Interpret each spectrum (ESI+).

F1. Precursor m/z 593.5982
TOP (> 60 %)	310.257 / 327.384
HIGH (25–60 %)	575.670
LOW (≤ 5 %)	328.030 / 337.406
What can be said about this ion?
Best ion formula, uncertain: C38H77N2O2+. A better scan would help confirm this. RT = 23.9 min

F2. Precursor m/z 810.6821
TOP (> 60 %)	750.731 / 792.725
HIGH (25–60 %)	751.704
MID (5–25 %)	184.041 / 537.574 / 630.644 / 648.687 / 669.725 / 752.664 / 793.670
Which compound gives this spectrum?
Best ion formula, uncertain: C48H92NO8+. A better scan would help confirm this. Much of the strong signal is not assigned to this ion. RT = 23.7 min

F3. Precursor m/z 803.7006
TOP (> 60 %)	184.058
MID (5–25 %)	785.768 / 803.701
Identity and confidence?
Best ion formula, uncertain: C46H96N2O6P+. A better scan would help confirm this. Much of the strong signal is not assigned to this ion. RT = 24.1 min

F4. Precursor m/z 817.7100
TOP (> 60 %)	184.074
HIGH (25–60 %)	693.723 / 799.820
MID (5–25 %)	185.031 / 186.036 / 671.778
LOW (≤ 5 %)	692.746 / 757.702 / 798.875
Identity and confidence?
Best ion formula, uncertain: C47H96N2O6P+. The selected precursor is its M+2 isotope peak. Estimated probability 0.50. RT = 24.1 min

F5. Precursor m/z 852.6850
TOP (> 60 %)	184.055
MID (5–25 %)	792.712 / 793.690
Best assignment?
Best ion formula, uncertain: C50H95NO7P+. A better scan would help confirm this. RT = 23.9 min

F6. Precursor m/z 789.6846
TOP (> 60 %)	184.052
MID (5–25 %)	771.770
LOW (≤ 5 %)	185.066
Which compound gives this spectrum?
Tentatively the lipid SM 40:0;O2 (C45H93N2O6P, [M+H]+). Estimated probability 0.53. RT = 23.7 min

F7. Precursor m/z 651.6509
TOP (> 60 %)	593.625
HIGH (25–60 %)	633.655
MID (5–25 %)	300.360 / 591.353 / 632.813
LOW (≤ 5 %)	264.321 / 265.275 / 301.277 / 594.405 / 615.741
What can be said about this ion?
Likely inorganic or metal-containing ion. A better scan would help confirm this. Estimated probability 0.78. RT = 24.0 min

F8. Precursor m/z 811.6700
TOP (> 60 %)	628.601 / 752.595 [C42H84NNaO6P+ (loss of C3H9N)]
HIGH (25–60 %)	811.669 [precursor]
MID (5–25 %)	146.982 [C2H5NaO4P+] / 184.074
LOW (≤ 5 %)	606.620 / 751.578
Identity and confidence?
Probably SM 40:0;O2, C45H93N2O6P, as [M+Na]+. Estimated probability 0.77. RT = 23.6 min

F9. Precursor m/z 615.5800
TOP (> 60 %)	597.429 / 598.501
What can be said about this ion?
Best ion formula, uncertain: C38H76N2NaO2+. This ion alone may not settle the call. RT = 24.0 min

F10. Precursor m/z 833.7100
TOP (> 60 %)	184.074 [C5H15NO4P+]
LOW (≤ 5 %)	125.000
Identity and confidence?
Likely formula C47H97N2O7P ([M+H]+, ion C47H98N2O7P+). A better scan would help confirm this. Estimated probability 0.82. RT = 23.7 min

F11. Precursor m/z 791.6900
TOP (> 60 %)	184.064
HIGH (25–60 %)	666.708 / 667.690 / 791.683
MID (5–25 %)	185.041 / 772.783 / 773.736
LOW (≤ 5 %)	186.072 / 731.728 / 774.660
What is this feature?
Tentatively the lipid SM 40:0;O2 (C45H93N2O6P, [M+H]+). The selected precursor is its M+2 isotope peak. Estimated probability 0.53. RT = 23.6 min

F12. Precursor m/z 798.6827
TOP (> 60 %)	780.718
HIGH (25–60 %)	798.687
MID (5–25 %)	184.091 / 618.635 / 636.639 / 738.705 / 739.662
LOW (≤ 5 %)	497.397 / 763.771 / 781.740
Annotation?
Best ion formula, uncertain: C47H92NO8+. This ion alone may not settle the call. RT = 24.0 min

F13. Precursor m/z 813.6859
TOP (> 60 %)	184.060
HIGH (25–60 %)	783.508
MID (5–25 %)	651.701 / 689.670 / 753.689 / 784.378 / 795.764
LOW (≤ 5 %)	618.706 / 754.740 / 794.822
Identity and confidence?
Best ion formula, uncertain: C47H94N2O6P+. A better scan would help confirm this. RT = 23.8 min

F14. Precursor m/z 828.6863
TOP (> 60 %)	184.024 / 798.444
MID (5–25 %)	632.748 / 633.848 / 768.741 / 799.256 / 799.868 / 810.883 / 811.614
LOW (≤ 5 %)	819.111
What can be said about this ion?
Best ion formula, uncertain: C48H95NO7P+. A better scan would help confirm this. RT = 24.2 min

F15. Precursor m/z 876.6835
TOP (> 60 %)	184.052
MID (5–25 %)	526.357 / 590.490 [C33H69NO5P+] / 816.683
LOW (≤ 5 %)	795.761 / 796.738 / 817.681 [C51H94O5P+ (loss of CHNO2)] / 825.680 / 858.778 / 859.723
Identity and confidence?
Probably PC O-44:6, C52H94NO7P, as [M+H]+. A better scan would help confirm this. Estimated probability 0.75. RT = 23.8 min

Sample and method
Acquired on: LTQ Velos ETD
Run type: pooled QC
Method: LC-MS/MS lipidomics positive mode
Title: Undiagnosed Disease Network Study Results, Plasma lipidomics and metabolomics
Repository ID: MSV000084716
